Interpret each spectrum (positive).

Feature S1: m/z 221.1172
221.117 : 3149 C13H17O3+ precursor, 203.107 : 3838 C13H15O2+, 189.055 : 10000, 175.112 : 1533 C12H15O+, 165.055 : 4001 C9H9O3+, 163.075 : 1155 C10H11O2+, 161.096 : 7358 C11H13O+, 137.096 : 1927 C9H13O+, 133.101 : 1305, 121.029 : 6274 C7H5O2+, 119.086 : 969 C9H11+, 105.070 : 880 C8H9+, 85.029 : 2430 C4H5O2+, 83.050 : 1083 C5H7O+
Best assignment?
C13H17O3+; most likely C13H16O3 as [M+H]+. No structure assigned. Estimated probability 0.84. It comes off at 397 s.

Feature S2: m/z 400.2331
347.185 : 896, 329.174 : 1193, 311.164 : 945, 301.180 : 649, 293.153 : 427, 283.169 : 1296, 269.153 : 677, 265.159 : 466 C19H21O+, 203.107 : 492 C13H15O2+, 181.122 : 10000 C11H17O2+, 173.132 : 685 C13H17+, 163.112 : 2241 C11H15O+, 157.101 : 880 C12H13+, 125.060 : 1400 C7H9O2+
Which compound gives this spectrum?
C20H34NO7+; most likely C20H30O7 as [M+NH4]+. No structure assigned. This scan alone may not settle the call. Estimated probability 0.87. It comes off at 387 s.

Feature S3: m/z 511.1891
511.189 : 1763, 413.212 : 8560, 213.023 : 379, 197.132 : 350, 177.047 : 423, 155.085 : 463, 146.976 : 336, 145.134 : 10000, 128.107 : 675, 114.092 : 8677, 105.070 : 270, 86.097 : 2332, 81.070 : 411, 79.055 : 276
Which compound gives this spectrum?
Low-mass fragments fit 145.134 C7H17N2O+, 128.107 C7H14NO+, 114.092 C6H12NO+, 86.097 C5H12N+. It comes off at 393 s.

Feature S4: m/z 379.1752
379.175 : 10000 C20H27O7+ precursor, 361.164 : 9692, 343.154 : 5254 C20H23O5+, 333.169 : 5010, 315.159 : 8589 C19H23O4+, 301.144 : 3750 C18H21O4+, 297.149 : 5093 C19H21O3+, 287.164 : 3921 C18H23O3+, 269.154 : 6240 C18H21O2+, 255.138 : 3376 C17H19O2+, 119.086 : 2947 C9H11+, 107.086 : 3154 C8H11+, 93.071 : 3357 C7H9+, 81.071 : 3250 C6H9+
Identity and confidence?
C20H27O7+; most likely C20H26O7 as [M+H]+. No structure assigned. Estimated probability 0.92. It comes off at 384 s.

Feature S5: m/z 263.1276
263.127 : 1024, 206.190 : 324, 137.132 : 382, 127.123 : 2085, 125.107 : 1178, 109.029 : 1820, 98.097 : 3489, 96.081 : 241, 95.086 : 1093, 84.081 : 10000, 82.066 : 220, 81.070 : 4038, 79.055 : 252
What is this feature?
Low-mass fragments fit 127.123 C7H15N2+, 125.107 C7H13N2+, 109.029 C6H5O2+, 98.097 C6H12N+, 95.086 C7H11+, 84.081 C5H10N+, 81.070 C6H9+. It comes off at 395 s.

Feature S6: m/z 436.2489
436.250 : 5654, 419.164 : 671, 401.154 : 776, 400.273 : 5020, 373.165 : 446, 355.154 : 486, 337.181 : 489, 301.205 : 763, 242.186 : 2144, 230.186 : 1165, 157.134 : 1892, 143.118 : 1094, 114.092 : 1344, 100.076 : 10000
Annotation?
Mass differences fit HCl to 400.273. Low-mass fragments fit 157.134 C8H17N2O+, 143.118 C7H15N2O+, 114.092 C6H12NO+, 100.076 C5H10NO+. It comes off at 394 s.

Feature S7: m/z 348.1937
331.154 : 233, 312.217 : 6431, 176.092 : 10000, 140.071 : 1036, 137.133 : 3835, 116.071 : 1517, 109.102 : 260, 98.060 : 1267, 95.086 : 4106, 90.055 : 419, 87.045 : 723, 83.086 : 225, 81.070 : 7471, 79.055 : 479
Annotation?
Mass differences fit HCl to 312.217. Low-mass fragments fit 140.071 C7H10NO2+, 137.133 C10H17+, 116.071 C5H10NO2+, 98.060 C5H8NO+, 95.086 C7H11+, 87.045 C4H7O2+, 81.070 C6H9+. It comes off at 383 s.

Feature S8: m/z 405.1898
405.191 : 10000 C22H29O7+ precursor, 387.181 : 3762 C22H27O6+, 369.170 : 2490 C22H25O5+, 341.175 : 2771 C21H25O4+, 281.154 : 1691 C19H21O2+, 159.117 : 1646 C12H15+, 147.081 : 1643 C10H11O+, 145.101 : 1838, 135.081 : 1719 C9H11O+, 133.101 : 1744, 119.086 : 1782 C9H11+, 109.065 : 1847 C7H9O+, 107.086 : 1960 C8H11+, 99.092 : 2388
Annotation?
C22H29O7+; most likely C22H28O7 as [M+H]+. No structure assigned. Estimated probability 0.87. It comes off at 390 s.

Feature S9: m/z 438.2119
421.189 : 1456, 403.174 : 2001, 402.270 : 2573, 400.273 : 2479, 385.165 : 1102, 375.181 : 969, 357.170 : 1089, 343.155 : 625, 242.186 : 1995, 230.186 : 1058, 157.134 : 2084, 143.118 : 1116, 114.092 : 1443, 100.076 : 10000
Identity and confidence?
Ion formula C22H32NO8+; adduct and structure open. It comes off at 394 s.

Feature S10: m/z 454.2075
437.178 : 4688, 419.211 : 3005, 419.165 : 10000, 401.207 : 4072 C19H31NO8+•, 401.151 : 5337, 391.174 : 4507, 377.160 : 3208 C20H25O7+, 373.165 : 6021, 359.149 : 3218 C20H23O6+, 355.191 : 3154, 355.153 : 2957, 327.159 : 2871 C20H23O4+, 184.074 : 2646 C9H12O4+•, 119.086 : 2722 C9H11+
Best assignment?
Ion formula C22H32NO9+; adduct and structure open. This scan alone may not settle the call. Estimated probability 0.98. It comes off at 384 s.

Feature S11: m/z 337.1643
337.164 : 9033 C18H25O6+ precursor, 319.154 : 10000, 301.143 : 7041 C18H21O4+, 291.159 : 5889 C17H23O4+, 273.148 : 8101 C17H21O3+, 259.133 : 5205 C16H19O3+, 255.138 : 4617 C17H19O2+, 245.154 : 5854 C16H21O2+, 231.138 : 4851 C15H19O2+, 227.143 : 4548 C16H19O+, 217.122 : 3909 C14H17O2+, 213.127 : 3906 C15H17O+, 145.101 : 4517, 119.086 : 3965 C9H11+
Which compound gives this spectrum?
C18H25O6+; most likely C18H24O6 as [M+H]+. No structure assigned. Estimated probability 0.93. It comes off at 395 s.

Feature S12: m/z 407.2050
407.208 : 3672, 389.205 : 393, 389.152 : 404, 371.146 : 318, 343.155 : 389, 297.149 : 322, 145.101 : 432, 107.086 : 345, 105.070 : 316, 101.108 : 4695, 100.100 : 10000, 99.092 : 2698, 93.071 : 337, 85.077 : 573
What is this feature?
Low-mass fragments fit 101.108 C5H13N2+, 99.092 C5H11N2+, 85.077 C4H9N2+. It comes off at 396 s.

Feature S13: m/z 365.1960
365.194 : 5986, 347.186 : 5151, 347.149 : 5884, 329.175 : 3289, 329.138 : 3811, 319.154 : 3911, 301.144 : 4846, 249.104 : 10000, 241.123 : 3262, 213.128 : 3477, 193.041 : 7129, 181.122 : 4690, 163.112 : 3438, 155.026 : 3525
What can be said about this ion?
Mass differences fit H2O to 347.186, 2 H2O to 329.175, C2H6O to 319.154. Low-mass fragments fit 163.112 C11H15O+. It comes off at 390 s.

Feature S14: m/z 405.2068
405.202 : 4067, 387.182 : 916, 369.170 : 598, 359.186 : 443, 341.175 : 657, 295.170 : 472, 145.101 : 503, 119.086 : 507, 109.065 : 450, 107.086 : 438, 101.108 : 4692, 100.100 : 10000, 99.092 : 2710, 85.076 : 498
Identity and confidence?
Low-mass fragments fit 119.086 C9H11+, 101.108 C5H13N2+, 99.092 C5H11N2+. It comes off at 398 s.

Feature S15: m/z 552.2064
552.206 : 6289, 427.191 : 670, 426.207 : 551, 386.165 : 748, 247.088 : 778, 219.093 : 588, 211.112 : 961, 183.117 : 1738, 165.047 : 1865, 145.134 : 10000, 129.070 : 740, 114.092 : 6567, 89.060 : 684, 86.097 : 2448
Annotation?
Low-mass fragments fit 145.134 C7H17N2O+, 129.070 C10H9+, 114.092 C6H12NO+, 89.060 C4H9O2+, 86.097 C5H12N+. It comes off at 384 s.

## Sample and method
Source given for the study: environmental samples
Mass spectrometer: Q Exactive
Preparation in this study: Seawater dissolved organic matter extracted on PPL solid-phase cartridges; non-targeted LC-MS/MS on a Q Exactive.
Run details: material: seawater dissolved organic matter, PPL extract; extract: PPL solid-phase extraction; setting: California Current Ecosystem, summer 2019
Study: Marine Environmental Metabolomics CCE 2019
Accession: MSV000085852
